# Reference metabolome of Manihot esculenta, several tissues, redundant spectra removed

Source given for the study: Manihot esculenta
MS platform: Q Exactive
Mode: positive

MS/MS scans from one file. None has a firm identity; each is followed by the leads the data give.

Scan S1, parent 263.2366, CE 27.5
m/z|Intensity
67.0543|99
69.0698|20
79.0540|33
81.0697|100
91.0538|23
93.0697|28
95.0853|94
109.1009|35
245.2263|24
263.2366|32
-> Composition C18H31O+; not identified further.

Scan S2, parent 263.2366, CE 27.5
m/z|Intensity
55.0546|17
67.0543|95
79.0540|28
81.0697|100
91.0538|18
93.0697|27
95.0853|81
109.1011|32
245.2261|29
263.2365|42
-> Composition C18H31O+; not identified further.

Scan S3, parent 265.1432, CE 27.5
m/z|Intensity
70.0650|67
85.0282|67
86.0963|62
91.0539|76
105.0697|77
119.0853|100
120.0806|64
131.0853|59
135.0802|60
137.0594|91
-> Losses from the precursor: C6H10O4 to 119.0853. By mass alone: 119.0853 C9H11+, 105.0697 C8H9+, 91.0539 C7H7+, 85.0282 C4H5O2+, 70.0650 C4H8N+. Often a marker: 91.0539 (benzyl or tropylium), 70.0650 (proline immonium); isomers are possible.

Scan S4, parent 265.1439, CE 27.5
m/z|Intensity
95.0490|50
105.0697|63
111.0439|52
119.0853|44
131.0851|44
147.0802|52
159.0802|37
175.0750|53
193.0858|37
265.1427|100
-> Losses from the precursor: C6H10O4 to 119.0853. By mass alone: 131.0851 C10H11+, 119.0853 C9H11+, 111.0439 C6H7O2+, 105.0697 C8H9+, 95.0490 C6H7O+.

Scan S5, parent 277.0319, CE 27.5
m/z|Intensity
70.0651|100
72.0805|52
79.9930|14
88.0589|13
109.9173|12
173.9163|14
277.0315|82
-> By mass alone: 72.0805 C4H10N+, 70.0651 C4H8N+. Often a marker: 70.0651 (proline immonium); isomers are possible.

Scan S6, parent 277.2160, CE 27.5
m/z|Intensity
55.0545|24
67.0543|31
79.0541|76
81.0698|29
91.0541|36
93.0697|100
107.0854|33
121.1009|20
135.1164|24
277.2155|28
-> Probably FA 18:3;O, C18H30O3, as [M+H-H2O]+.

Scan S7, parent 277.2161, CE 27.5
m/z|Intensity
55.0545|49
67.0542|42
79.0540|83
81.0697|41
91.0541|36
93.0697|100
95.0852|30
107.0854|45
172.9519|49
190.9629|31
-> A weak lead: FA 18:3;O, C18H30O3, [M+H-H2O]+.

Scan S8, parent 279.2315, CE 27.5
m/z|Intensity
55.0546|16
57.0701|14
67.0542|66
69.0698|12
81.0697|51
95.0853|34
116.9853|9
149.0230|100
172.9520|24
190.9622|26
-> Composition C18H31O2+; not identified further.

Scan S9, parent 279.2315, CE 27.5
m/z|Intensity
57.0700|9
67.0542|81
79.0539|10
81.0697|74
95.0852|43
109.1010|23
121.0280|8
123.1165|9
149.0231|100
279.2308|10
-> Composition C18H31O2+; not identified further.

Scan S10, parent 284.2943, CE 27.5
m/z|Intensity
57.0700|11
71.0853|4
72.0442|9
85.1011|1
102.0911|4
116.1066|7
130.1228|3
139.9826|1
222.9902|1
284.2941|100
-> Tentatively N,N-dimethylhexadecanamide, CCCCCCCCCCCCCCCC(=O)N(C)C or a related isomer (C18H37NO, [M+H]+).
Ranked candidates for C18H37NO [M+H]+: N,N-dimethylhexadecanamide, CCCCCCCCCCCCCCCC(=O)N(C)C: 62% | other: 38%

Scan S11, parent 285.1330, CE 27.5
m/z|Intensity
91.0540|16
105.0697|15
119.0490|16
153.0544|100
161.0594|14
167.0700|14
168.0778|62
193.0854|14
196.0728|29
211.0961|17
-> Likely formula C14H20O6 ([M+H]+, ion C14H21O6+).

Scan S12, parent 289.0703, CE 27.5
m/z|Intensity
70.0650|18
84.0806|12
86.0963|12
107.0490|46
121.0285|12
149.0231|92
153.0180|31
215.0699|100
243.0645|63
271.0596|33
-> Losses from the precursor: H2O to 271.0596, CH2O2 to 243.0645, C2H2O3 to 215.0699. By mass alone: 107.0490 C7H7O+, 86.0963 C5H12N+, 84.0806 C5H10N+, 70.0650 C4H8N+. Often a marker: 70.0650 (proline immonium); isomers are possible.

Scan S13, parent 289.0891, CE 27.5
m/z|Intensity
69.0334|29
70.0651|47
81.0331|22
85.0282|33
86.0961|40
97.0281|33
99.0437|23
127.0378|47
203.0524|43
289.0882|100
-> By mass alone: 97.0281 C5H5O2+, 86.0961 C5H12N+, 85.0282 C4H5O2+, 70.0651 C4H8N+, 69.0334 C4H5O+. Often a marker: 86.0961 (leucine or isoleucine immonium), 70.0651 (proline immonium); isomers are possible.

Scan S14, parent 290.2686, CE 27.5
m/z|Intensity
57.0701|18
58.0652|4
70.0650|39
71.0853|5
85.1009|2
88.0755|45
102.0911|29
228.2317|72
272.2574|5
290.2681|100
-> Tentatively 2-[decyl-[2-(2-hydroxyethoxy)ethyl]amino]ethanol, CCCCCCCCCCN(CCO)CCOCCO or a related isomer (C16H35NO3, [M+H]+).
Ranked candidates for C16H35NO3 [M+H]+: 2-[decyl-[2-(2-hydroxyethoxy)ethyl]amino]ethanol, CCCCCCCCCCN(CCO)CCOCCO: 69% | other: 31%

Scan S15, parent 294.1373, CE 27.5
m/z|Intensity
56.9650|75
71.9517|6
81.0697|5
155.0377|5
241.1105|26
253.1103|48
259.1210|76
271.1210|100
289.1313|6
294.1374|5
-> Reads as metal adduct ion.
